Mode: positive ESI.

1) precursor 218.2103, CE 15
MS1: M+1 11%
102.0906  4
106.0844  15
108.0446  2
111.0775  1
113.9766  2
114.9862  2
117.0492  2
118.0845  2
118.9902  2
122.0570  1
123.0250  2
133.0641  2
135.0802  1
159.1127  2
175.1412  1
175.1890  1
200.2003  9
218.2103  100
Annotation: Neutral losses: H2O to 200.2003. Fragments: 200.2003 C12H26NO+, 118.0845 C5H12NO2+, 102.0906 C5H12NO+. The ion is C12H28NO2+. Retention time: 315 s.

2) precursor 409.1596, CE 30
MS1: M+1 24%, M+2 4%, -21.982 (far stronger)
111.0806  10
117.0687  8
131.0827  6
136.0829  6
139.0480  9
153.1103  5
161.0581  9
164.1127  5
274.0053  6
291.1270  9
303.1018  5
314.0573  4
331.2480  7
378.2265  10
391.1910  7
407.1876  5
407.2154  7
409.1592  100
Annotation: Assigned ions: 161.0581 C10H9O2+, 117.0687 C9H9+, 111.0806 C7H11O+. Ion formula probably C22H26NaO6+. Retention time: 316 s.

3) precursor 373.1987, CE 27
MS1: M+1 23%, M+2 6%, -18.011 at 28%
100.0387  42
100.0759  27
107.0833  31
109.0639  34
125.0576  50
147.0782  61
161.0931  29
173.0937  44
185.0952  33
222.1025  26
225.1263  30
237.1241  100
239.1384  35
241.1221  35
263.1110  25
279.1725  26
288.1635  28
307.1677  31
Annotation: Low-mass fragments fit 100.0759 C5H10NO+, 100.0387 C4H6NO2+. No confident formula. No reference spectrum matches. Retention time: 317 s.

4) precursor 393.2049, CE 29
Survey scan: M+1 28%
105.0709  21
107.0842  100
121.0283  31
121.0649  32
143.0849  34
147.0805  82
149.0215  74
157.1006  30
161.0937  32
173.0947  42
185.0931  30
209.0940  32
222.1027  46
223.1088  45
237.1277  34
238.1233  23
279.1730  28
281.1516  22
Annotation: Fragments: 149.0215 C8H5O3+, 147.0805 C7H12FO2+, 107.0842 C8H11+. [M+H]+ of C22H29FO5; probably Dexamethasone, CC1CC2C3CCC4=CC(=O)C=CC4(C)C3(F)C(O)CC2(C)C1(O)C(=O)CO or a near isomer. Likely class: Steroids and steroid derivatives. Retention time: 318 s.
Ranked candidates for C22H29FO5 [M+H]+: Dexamethasone, CC1CC2C3CCC4=CC(=O)C=CC4(C)C3(F)C(O)CC2(C)C1(O)C(=O)CO (0.44); CC1CC2C3CCC(O)(C(=O)CO)C3(C)CC(O)C2(F)C2(C)C=CC(=O)C=C12 (0.07); CC1CC2C3CCC4=CC(=O)C=CC4(C)C3(F)C(O)CC2(C)C(=O)C1(O)CO (0.06); CC1CC2C3(F)CCC4=CC(=O)C=CC4(C)C3C(O)CC2(C)C1(O)C(=O)CO (0.06); Paramethasone, CC1CC2C3CC(F)C4=CC(=O)C=CC4(C)C3C(O)CC2(C)C1(O)C(=O)CO (0.06); other (0.31)

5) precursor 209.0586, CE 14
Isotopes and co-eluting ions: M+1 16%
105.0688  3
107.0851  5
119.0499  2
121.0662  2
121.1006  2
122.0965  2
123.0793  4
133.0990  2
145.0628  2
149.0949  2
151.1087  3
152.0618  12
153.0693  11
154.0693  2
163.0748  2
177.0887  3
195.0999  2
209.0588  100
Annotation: Tentatively Phenanthrenequinone, O=C1C(=O)c2ccccc2-c2ccccc21 (C14H8O2, [M+H]+). Retention time: 319 s.

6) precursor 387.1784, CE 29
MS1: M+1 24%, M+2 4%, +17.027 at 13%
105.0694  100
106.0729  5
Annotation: Tentatively Cc1ccc(C2OC3COC(c4ccc(C)cc4)OC3C(C(O)CO)O2)cc1 (C22H26O6, [M+H]+). Retention time: 320 s.
Ranked candidates for C22H26O6 [M+H]+: Cc1ccc(C2OC3COC(c4ccc(C)cc4)OC3C(C(O)CO)O2)cc1 (0.51); Cc1ccc(C2OCC(C3OC(c4ccc(C)cc4)OC3C(O)CO)O2)cc1 (0.05); Cc1ccc(C2OCC(C(O)C(O)C3COC(c4ccc(C)cc4)O3)O2)cc1 (0.04); other (0.40)

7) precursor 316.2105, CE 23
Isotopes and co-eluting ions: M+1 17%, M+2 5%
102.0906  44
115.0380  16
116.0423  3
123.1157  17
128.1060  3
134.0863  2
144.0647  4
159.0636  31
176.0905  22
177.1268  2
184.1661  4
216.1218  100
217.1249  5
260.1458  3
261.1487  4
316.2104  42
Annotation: Assigned ions: 216.1218 C10H18NO4+, 159.0636 C7H11O4+, 102.0906 C5H12NO+. Tentatively COC(=O)CCC(=O)OCCN1C(C)(C)CC(O)CC1(C)C (C16H29NO5, [M+H]+). Retention time: 321 s.
Ranked candidates for C16H29NO5 [M+H]+: COC(=O)CCC(=O)OCCN1C(C)(C)CC(O)CC1(C)C (0.63); C=C(CC(=O)OC)OOCCN1C(C)(C)CC(O)CC1(C)C (0.06); COC(=O)CCC(=O)OCCN1C(C)(C)CCC(O)C1(C)C (0.03); other (0.28)

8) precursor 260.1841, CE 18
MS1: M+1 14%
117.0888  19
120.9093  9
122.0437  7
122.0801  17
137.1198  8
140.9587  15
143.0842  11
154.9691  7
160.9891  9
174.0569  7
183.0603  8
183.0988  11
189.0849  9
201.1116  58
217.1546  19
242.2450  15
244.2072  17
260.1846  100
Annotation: Neutral losses: C3H9N to 201.1116. Main product ions: 201.1116 C10H17O4+, 143.0842 C11H11+, 122.0801 C4H12NO3+, 122.0437 C3H8NO4+. Ion formula probably C13H26NO4+. Retention time: 321 s.

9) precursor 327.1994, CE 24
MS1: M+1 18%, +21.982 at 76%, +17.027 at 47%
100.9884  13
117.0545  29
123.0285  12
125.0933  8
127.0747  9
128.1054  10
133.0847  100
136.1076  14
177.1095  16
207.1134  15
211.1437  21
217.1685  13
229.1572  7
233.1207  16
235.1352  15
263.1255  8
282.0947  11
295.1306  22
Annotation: Peaks explained: 133.0847 C6H13O3+, 127.0747 C7H11O2+, 123.0285 C3H7O5+, 117.0545 C5H9O3+. Tentatively heptaethylene glycol, OCCOCCOCCOCCOCCOCCOCCO (C14H30O8, [M+H]+). Retention time: 321 s.

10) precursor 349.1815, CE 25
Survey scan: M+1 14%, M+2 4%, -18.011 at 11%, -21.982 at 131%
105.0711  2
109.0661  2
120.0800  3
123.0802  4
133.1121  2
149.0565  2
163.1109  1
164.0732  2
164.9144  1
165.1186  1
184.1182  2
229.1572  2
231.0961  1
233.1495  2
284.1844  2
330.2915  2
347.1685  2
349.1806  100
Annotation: Low-mass fragments fit 163.1109 C11H15O+, 123.0802 C8H11O+, 120.0800 C8H10N+. No confident formula. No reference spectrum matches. Retention time: 322 s.

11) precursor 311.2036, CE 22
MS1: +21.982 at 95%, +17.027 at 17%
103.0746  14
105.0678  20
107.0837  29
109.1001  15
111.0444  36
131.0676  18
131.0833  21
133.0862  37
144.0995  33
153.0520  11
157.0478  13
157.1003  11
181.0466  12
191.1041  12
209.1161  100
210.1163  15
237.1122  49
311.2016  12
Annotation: Ion formula probably C17H28NO4+. The selected precursor is its M+1 isotope peak. Retention time: 324 s.

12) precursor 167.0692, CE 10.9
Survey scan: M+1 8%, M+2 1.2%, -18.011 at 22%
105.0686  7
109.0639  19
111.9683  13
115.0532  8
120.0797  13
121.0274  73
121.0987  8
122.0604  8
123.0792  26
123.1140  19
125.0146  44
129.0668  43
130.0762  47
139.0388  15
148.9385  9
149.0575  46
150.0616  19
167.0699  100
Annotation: Neutral losses: H2O to 149.0575, C2H4 to 139.0388, CO2 to 123.0792, C2H6O to 121.0274. Low-mass fragments fit 139.0388 C7H7O3+, 115.0532 C9H7+, 105.0686 C8H9+. No confident formula. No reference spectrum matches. Retention time: 326 s.

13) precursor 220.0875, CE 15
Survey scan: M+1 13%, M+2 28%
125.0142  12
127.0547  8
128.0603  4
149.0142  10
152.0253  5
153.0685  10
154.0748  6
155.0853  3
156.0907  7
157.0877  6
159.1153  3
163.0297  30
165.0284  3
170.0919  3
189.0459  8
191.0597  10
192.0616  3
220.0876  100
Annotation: Neutral losses: CH5N to 189.0459, C5H8 to 152.0253. Peaks explained: 163.0297 C10H8Cl+, 125.0142 C7H6Cl+. Likely Ketamine, CNC1(c2ccccc2Cl)CCCCC1=O (C13H16ClNO, [M+H-H2O]+). Likely class: Benzene and substituted derivatives. Retention time: 328 s.
Ranked candidates for C13H16ClNO [M+H-H2O]+: Ketamine, CNC1(c2ccccc2Cl)CCCCC1=O (0.82); 1-(2-chlorophenyl)-2-methyliminocyclohexan-1-ol, CN=C1CCCCC1(O)c1ccccc1Cl (0.07); 2-(4-chlorophenyl)-2-(methylamino)cyclohexan-1-one, CNC1(c2ccc(Cl)cc2)CCCCC1=O (0.04); other (0.07)

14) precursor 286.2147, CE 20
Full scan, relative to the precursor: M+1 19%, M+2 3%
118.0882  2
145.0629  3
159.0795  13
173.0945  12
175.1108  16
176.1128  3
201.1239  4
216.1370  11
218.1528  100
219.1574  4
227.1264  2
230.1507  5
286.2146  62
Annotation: Neutral losses: C5H8 to 218.1528. Peaks explained: 218.1528 C14H20NO+, 175.1108 C12H15O+. [M+H]+ of C19H27NO; probably Pentazocine, CC(C)=CCN1CCC2(C)c3cc(O)ccc3CC1C2C or a near isomer. Likely class: Morphinans. Retention time: 331 s.
Ranked candidates for C19H27NO [M+H]+: Pentazocine, CC(C)=CCN1CCC2(C)c3cc(O)ccc3CC1C2C (0.49); CC(C)=CCN1CCC2(C)c3cc(O)ccc3CCC2C1 (0.11); C=CC(C)(C)N1CCC2(C)CC(Cc3ccc(O)cc32)C1 (0.06); CC(C)=CCN1CCC2(C)Cc3cc(O)ccc3C1C2C (0.05); CC(C)=CCN1CCC2(C)CC(Cc3ccc(O)cc32)C1 (0.03); other (0.26)

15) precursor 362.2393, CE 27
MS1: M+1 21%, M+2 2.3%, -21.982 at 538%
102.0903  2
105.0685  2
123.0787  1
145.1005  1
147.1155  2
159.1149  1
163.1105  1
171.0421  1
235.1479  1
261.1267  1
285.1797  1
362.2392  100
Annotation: Likely O=C1CCCCCNC(=O)CCCCCNC(=O)CCCCCN1 (C18H33N3O3, [M+Na]+). Likely class: Lactams. This ion alone may not settle the call. Retention time: 331 s.

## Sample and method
Organism: Homo sapiens
Instrument: Agilent 6550 QTOF
Material: follicular fluid
Method: RPLC positive mode
Sample: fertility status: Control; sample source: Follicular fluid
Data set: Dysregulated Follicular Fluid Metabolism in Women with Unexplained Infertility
